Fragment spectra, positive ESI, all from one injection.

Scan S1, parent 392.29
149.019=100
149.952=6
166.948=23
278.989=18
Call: Reads as siloxane background ion. A better scan would help confirm this. Retention time: 274 s.

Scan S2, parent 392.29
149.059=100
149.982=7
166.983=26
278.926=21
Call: Reads as siloxane background ion. A better scan would help confirm this. Retention time: 294 s.

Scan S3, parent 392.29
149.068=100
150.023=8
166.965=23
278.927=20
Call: Reads as siloxane background ion. A better scan would help confirm this. Retention time: 287 s.

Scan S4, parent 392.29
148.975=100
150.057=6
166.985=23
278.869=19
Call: Reads as siloxane background ion. A better scan would help confirm this. Retention time: 303 s.

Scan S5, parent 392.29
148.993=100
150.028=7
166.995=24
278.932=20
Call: Reads as siloxane background ion. A better scan would help confirm this. Retention time: 296 s.

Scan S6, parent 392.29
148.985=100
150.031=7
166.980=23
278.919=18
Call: Reads as siloxane background ion. A better scan would help confirm this. Retention time: 308 s.

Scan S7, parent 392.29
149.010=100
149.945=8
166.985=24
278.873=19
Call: Reads as siloxane background ion. A better scan would help confirm this. Retention time: 301 s.

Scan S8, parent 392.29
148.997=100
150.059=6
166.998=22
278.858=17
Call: Reads as siloxane background ion. A better scan would help confirm this. Retention time: 300 s.

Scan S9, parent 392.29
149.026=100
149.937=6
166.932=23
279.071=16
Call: Reads as siloxane background ion. A better scan would help confirm this. Retention time: 305 s.

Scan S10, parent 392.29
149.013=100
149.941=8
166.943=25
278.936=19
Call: Reads as siloxane background ion. A better scan would help confirm this. Retention time: 276 s.

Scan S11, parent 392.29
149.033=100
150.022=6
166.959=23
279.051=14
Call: Reads as siloxane background ion. A better scan would help confirm this. Retention time: 292 s.

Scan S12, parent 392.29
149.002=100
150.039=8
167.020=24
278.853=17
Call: Reads as siloxane background ion. A better scan would help confirm this. Retention time: 286 s.

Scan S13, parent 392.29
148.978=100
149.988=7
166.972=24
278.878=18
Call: Reads as siloxane background ion. A better scan would help confirm this. Retention time: 295 s.

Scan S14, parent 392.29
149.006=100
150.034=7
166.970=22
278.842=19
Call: Reads as siloxane background ion. A better scan would help confirm this. Retention time: 275 s.

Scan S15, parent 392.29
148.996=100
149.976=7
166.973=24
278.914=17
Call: Reads as siloxane background ion. A better scan would help confirm this. Retention time: 297 s.

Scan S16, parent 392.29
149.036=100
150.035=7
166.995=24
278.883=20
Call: Reads as siloxane background ion. A better scan would help confirm this. Retention time: 280 s.

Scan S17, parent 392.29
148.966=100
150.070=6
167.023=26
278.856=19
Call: Reads as siloxane background ion. A better scan would help confirm this. Retention time: 289 s.

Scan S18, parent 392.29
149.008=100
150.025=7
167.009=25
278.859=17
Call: Reads as siloxane background ion. A better scan would help confirm this. Retention time: 293 s.

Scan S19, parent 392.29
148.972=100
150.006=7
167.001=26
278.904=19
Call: Reads as siloxane background ion. A better scan would help confirm this. Retention time: 284 s.

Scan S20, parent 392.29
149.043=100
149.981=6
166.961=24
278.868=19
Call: Reads as siloxane background ion. Retention time: 279 s.

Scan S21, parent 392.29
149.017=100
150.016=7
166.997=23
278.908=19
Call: Reads as siloxane background ion. A better scan would help confirm this. Retention time: 283 s.

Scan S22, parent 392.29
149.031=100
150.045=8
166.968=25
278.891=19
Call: Reads as siloxane background ion. A better scan would help confirm this. Retention time: 302 s.

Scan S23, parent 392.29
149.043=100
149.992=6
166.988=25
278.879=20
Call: Reads as siloxane background ion. A better scan would help confirm this. Retention time: 299 s.

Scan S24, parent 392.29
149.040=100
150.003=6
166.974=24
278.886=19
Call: Reads as siloxane background ion. A better scan would help confirm this. Retention time: 309 s.

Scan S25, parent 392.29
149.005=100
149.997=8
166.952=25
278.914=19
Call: Reads as siloxane background ion. A better scan would help confirm this. Retention time: 288 s.

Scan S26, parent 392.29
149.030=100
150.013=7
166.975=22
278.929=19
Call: Reads as siloxane background ion. A better scan would help confirm this. Retention time: 290 s.

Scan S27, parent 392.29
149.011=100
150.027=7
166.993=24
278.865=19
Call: Reads as siloxane background ion. A better scan would help confirm this. Retention time: 282 s.

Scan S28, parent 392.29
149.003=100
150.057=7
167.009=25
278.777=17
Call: Reads as siloxane background ion. A better scan would help confirm this. Retention time: 277 s.

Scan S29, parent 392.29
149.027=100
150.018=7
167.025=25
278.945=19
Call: Reads as siloxane background ion. A better scan would help confirm this. Retention time: 306 s.

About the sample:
Sample origin: Thalassiosira pseudonana
Instrument: Thermo Scientific LTQ FT Ultra
Method: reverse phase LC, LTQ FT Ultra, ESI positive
Extract: 90:10 water:acetonitrile
Study: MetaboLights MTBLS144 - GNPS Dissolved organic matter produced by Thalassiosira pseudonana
